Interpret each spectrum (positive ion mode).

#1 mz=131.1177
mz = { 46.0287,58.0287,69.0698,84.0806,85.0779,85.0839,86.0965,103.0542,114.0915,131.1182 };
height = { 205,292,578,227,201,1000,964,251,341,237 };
assignment = ["CH4NO+ (C5H11N lost)","C2H4NO+ (C4H11N lost)","C5H9+ (CH6N2O lost)","C5H10N+ (CH5NO lost)","","","C5H12N+ (CH3NO lost)","","C6H12NO+ (NH3 lost)","precursor"]
Result: Likely formula C6H14N2O ([M+H]+, ion C6H15N2O+). Elutes at 865 s. Collision energy 50.
Chance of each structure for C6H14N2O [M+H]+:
- N-(5-aminopentyl)formamide, NCCCCCNC=O (0.45)
- other (0.55)

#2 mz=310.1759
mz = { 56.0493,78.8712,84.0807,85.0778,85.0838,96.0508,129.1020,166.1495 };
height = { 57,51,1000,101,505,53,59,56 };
assignment = ["C3H6N+","","C5H10N+","","","","C6H13N2O+ (C9H11NO3 lost)",""]
Result: [M+H]+ of C15H23N3O4; a weak lead is H-Lys-Tyr-OH, NCCCCC(N)C(=O)NC(Cc1ccc(O)cc1)C(=O)O or something close to it. Elutes at 865 s. Collision energy 50.
Chance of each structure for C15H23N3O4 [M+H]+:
- H-Lys-Tyr-OH, NCCCCC(N)C(=O)NC(Cc1ccc(O)cc1)C(=O)O (0.30)
- tyrosyllysine, NCCCCC(NC(=O)C(N)Cc1ccc(O)cc1)C(=O)O (0.07)
- other (0.63)

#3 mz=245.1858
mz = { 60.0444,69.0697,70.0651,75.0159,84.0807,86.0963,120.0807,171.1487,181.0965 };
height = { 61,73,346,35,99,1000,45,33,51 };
assignment = ["C2H6NO+ (C10H19NO2 lost)","C5H9+ (C7H16N2O3 lost)","C4H8N+ (C8H17NO3 lost)","","C5H10N+ (C7H15NO3 lost)","C5H12N+ (C7H13NO3 lost)","C8H10N+ (C4H15NO3 lost)","",""]
Result: [M+H]+ of C12H24N2O3; a weak lead is H-Leu-Ile-OH, CCC(C)C(NC(=O)C(N)CC(C)C)C(=O)O or something close to it. Elutes at 866 s. Collision energy 50.

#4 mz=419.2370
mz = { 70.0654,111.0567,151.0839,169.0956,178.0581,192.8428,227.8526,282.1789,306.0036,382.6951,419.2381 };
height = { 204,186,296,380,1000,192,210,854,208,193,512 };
assignment = ["C4H8N+","","C6H12N2NaO+","C6H11N5O+•","C6H9N3NaO2+","","","C12H25N3NaO3+ (C6H7N3O lost)","","","precursor"]
Result: Likely formula C18H32N6O4 ([M+Na]+, ion C18H32N6NaO4+). Elutes at 866 s. Collision energy 50.
Chance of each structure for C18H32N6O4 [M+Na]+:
- CCC(C)C(NC(=O)C(N)CCCCN)C(=O)NC(Cc1cnc[nH]1)C(=O)O (0.07)
- CC(C)CC(N)C(=O)NC(CCCCN)C(=O)NC(Cc1cnc[nH]1)C(=O)O (0.04)
- CC(C)CC(NC(=O)C(N)CCCCN)C(=O)NC(Cc1cnc[nH]1)C(=O)O (0.03)
- other (0.86)

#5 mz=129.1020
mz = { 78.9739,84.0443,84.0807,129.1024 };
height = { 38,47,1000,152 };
assignment = ["","C4H6NO+ (C2H7N lost)","C5H10N+ (CH3NO lost)","precursor"]
Result: Likely formula C6H12N2O ([M+H]+, ion C6H13N2O+). Elutes at 867 s. Collision energy 50.
Chance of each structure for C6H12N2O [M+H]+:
- NC1CCCCNC1=O (0.30)
- other (0.70)

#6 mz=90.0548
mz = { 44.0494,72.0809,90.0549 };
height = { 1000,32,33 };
assignment = ["C2H6N+ (CH2O2 lost)","","precursor"]
Result: Likely formula C3H7NO2 ([M+H]+, ion C3H8NO2+). Elutes at 867 s. Collision energy 50.
Chance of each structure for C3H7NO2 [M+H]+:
- Alanine, CC(N)C(=O)O (0.34)
- beta-Alanine, NCCC(=O)O (0.04)
- Sarcosine, CNCC(=O)O (0.04)
- other (0.58)

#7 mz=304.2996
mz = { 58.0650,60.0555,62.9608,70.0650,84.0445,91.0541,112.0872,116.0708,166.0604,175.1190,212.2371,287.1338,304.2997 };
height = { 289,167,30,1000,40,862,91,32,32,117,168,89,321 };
assignment = ["C3H8N+","","","C4H8N+","","C7H7+","","","","","C14H30N+ (C7H8 lost)","","precursor"]
Result: [M]+ of C21H38N; a weak lead is Benzododecinium, CCCCCCCCCCCC[N+](C)(C)Cc1ccccc1 or something close to it. This scan alone may not settle the call. The spectrum may be mixed. Elutes at 867 s. Collision energy 50.
Chance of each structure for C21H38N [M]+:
- Benzododecinium, CCCCCCCCCCCC[N+](C)(C)Cc1ccccc1 (0.56)
- other (0.44)

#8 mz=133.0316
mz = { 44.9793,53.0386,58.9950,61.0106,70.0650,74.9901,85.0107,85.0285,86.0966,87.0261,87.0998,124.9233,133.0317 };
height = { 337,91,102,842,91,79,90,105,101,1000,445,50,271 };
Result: Neutral losses: CH2O2 to 87.0261, CH4S to 85.0285. Small ions: 85.0285 C4H5O2+, 53.0386 C4H5+. No confident formula. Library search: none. Elutes at 867 s. Collision energy 50.

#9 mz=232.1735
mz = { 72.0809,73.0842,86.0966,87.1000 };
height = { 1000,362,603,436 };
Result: [M+H]+ of C11H22N2O3; a weak lead is ValylIsoleucine, CCC(C)C(NC(=O)C(N)C(C)C)C(=O)O or something close to it. What was isolated is the M+1 isotope of that ion. Elutes at 867 s. Collision energy 50.

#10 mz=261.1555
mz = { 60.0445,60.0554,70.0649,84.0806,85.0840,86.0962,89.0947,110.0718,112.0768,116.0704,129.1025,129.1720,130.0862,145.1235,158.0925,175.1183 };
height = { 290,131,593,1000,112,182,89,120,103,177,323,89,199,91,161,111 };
assignment = ["C2H6NO+","","C4H8N+ (C6H13N3O4 lost)","C5H10N+ (C5H11N3O4 lost)","","C5H12N+ (C5H9N3O4 lost)","","C5H8N3+ (C5H13NO4 lost)","","C5H10NO2+ (C5H11N3O2 lost)","C6H13N2O+ (C4H8N2O3 lost)","","C6H12NO2+ (C4H9N3O2 lost)","","C6H12N3O2+ (C4H9NO2 lost)","C6H15N4O2+ (C4H6O2 lost)"]
Result: Likely formula C10H20N4O4 ([M+H]+, ion C10H21N4O4+). Elutes at 867 s. Collision energy 50.

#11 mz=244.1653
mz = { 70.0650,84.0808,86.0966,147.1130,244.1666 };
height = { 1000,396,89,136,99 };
assignment = ["C4H8N+ (C7H14N2O3 lost)","C5H10N+ (C6H12N2O3 lost)","C5H12N+ (C6H10N2O3 lost)","C6H15N2O2+ (C5H7NO lost)","precursor"]
Result: Best ion formula, uncertain: C11H22N3O3+. Elutes at 867 s. Collision energy 50.

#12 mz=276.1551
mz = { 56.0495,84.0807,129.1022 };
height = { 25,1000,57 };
assignment = ["","C5H10N+ (C6H12N2O5 lost)","C6H13N2O+ (C5H9NO4 lost)"]
Result: [M+H]+ of C11H21N3O5; a weak lead is lysylglutamic acid, NCCCCC(N)C(=O)NC(CCC(=O)O)C(=O)O or something close to it. Class: Carboxylic acids and derivatives. Elutes at 868 s. Collision energy 50.
Chance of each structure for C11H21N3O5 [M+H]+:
- lysylglutamic acid, NCCCCC(N)C(=O)NC(CCC(=O)O)C(=O)O (0.54)
- gamma-Glutamyllysine, NCCCCC(NC(=O)CCC(N)C(=O)O)C(=O)O (0.03)
- other (0.43)

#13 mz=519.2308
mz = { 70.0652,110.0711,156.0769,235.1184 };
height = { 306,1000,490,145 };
assignment = ["C4H8N+","C5H8N3+","C6H10N3O2+","C11H15N4O2+"]
Result: Ion formula C22H31N8O7+; adduct and structure open. This scan alone may not settle the call. Elutes at 868 s. Collision energy 50.

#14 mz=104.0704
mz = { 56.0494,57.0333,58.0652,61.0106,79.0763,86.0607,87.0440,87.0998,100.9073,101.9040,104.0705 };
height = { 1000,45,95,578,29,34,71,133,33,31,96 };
assignment = ["C3H6N+ (CH4O2 lost)","C3H5O+ (CH5NO lost)","C3H8N+ (CH2O2 lost)","","","","C4H7O2+ (NH3 lost)","","","","precursor"]
Result: Likely formula C4H9NO2 ([M+H]+, ion C4H10NO2+). Elutes at 870 s. Collision energy 50.
Chance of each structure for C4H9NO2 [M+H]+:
- (3-aminooxetan-3-yl)methanol, NC1(CO)COC1 (0.11)
- other (0.89)

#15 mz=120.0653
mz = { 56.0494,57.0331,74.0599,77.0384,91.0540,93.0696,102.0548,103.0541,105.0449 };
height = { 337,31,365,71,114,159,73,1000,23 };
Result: Ion formula C4H10NO3+; adduct and structure open. Elutes at 870 s. Collision energy 50.

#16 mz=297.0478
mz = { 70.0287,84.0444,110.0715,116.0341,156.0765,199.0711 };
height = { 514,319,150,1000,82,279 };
assignment = ["C3H4NO+","C4H6NO+","","C4H6NO3+ (C4H8NO5P lost)","","C8H11N2O4+ (H3PO4 lost)"]
Result: Best ion formula, uncertain: C8H14N2O8P+. Elutes at 870 s. Collision energy 50.
Chance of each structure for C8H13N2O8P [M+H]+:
- O=C1CCC(C(=O)NC(COP(=O)(O)O)C(=O)O)N1 (in silico) (0.16)
- other (0.84)

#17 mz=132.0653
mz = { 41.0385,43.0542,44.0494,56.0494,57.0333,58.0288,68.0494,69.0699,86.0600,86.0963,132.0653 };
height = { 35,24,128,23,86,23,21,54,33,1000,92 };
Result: Ion formula C5H10NO3+; adduct and structure open. Much of the strong signal is not assigned to this ion. The spectrum may be mixed. Elutes at 870 s. Collision energy 50.

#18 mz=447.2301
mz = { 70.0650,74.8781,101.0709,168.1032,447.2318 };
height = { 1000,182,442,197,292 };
assignment = ["C4H8N+","","C4H9N2O+","","precursor"]
Result: Likely formula C16H30N8O7 ([M+H]+, ion C16H31N8O7+). This scan alone may not settle the call. Elutes at 870 s. Collision energy 50.

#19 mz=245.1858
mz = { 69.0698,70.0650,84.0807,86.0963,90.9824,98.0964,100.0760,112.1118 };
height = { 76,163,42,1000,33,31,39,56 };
assignment = ["C5H9+ (C7H16N2O3 lost)","C4H8N+ (C8H17NO3 lost)","C5H10N+ (C7H15NO3 lost)","C5H12N+ (C7H13NO3 lost)","","","","C7H14N+ (C5H11NO3 lost)"]
Result: [M+H]+ of C12H24N2O3; a weak lead is H-Leu-Ile-OH, CCC(C)C(NC(=O)C(N)CC(C)C)C(=O)O or something close to it. Elutes at 871 s. Collision energy 50.

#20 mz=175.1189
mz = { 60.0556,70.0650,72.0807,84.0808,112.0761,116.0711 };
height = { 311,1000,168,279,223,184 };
assignment = ["","C4H8N+ (C2H7N3O2 lost)","C4H10N+ (C2H5N3O2 lost)","C5H10N+ (CH5N3O2 lost)","","C5H10NO2+ from *CCCC(N)C(=O)O"]
Result: Likely Arginine, NC(N)=NCCCC(N)C(=O)O (C6H14N4O2, [M+H]+). Class: Carboxylic acids and derivatives. Elutes at 871 s. Collision energy 50.
Chance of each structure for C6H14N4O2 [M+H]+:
- Arginine, NC(N)=NCCCC(N)C(=O)O (0.79)
- other (0.21)

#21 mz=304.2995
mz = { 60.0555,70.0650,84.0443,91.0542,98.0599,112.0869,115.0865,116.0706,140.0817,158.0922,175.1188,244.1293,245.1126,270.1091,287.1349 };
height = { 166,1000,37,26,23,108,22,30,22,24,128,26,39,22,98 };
assignment = ["","C4H8N+","","","","","","","","","","","","",""]
Result: [M]+ of C21H38N; a weak lead is Benzododecinium, CCCCCCCCCCCC[N+](C)(C)Cc1ccccc1 or something close to it. The spectrum may be mixed. Elutes at 872 s. Collision energy 50.
Chance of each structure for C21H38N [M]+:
- Benzododecinium, CCCCCCCCCCCC[N+](C)(C)Cc1ccccc1 (0.68)
- other (0.32)

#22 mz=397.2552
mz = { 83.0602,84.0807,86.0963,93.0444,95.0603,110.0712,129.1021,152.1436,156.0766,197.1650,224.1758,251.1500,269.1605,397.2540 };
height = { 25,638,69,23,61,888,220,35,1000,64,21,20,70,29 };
assignment = ["","C5H10N+","C5H12N+","","C5H7N2+","C5H8N3+","C6H13N2O+","","C6H10N3O2+","C11H21N2O+","","","C12H21N4O3+ (C6H12N2O lost)","precursor"]
Result: [M+H]+ of C18H32N6O4; a weak lead is CC(C)CC(NC(=O)C(Cc1cnc[nH]1)NC(=O)C(N)CCCCN)C(=O)O or something close to it. Elutes at 872 s. Collision energy 50.

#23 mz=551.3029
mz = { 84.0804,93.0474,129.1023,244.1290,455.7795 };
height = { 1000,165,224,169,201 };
assignment = ["C5H10N+","","C6H13N2O+","C10H18N3O4+",""]
Result: Likely formula C11H21N3O5 ([2M+H]+, ion C22H43N6O10+). This ion alone may not settle the call. Elutes at 873 s. Collision energy 50.

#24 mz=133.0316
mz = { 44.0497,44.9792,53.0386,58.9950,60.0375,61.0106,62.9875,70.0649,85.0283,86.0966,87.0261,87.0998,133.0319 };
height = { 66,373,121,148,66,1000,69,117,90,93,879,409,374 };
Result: Neutral losses: CH2O2 to 87.0261. Small ions: 85.0283 C4H5O2+, 53.0386 C4H5+. No confident formula. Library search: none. The spectrum may be mixed. Elutes at 873 s. Collision energy 50.

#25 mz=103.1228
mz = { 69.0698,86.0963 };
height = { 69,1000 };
assignment = ["","C5H12N+ (NH3 lost)"]
Result: Likely formula C5H14N2 ([M+H]+, ion C5H15N2+). Elutes at 873 s. Collision energy 50.
Chance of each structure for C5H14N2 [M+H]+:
- Cadaverine, NCCCCCN (0.15)
- Dimethylaminopropylamine, CN(C)CCCN (0.06)
- N'-methyl-N'-propan-2-ylmethanediamine, CC(C)N(C)CN (0.05)
- N-Isopropylethylenediamine, CC(C)NCCN (0.04)
- 2-methylbutane-1,1-diamine, CCC(C)C(N)N (0.03)
- other (0.67)

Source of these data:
Source: Escherichia coli
Acquired on: Thermo Orbitrap Exploris 240
Sample: time: 4 h; treatment: untreated growth control; strain: clinical isolate; material: culture supernatant
Dataset: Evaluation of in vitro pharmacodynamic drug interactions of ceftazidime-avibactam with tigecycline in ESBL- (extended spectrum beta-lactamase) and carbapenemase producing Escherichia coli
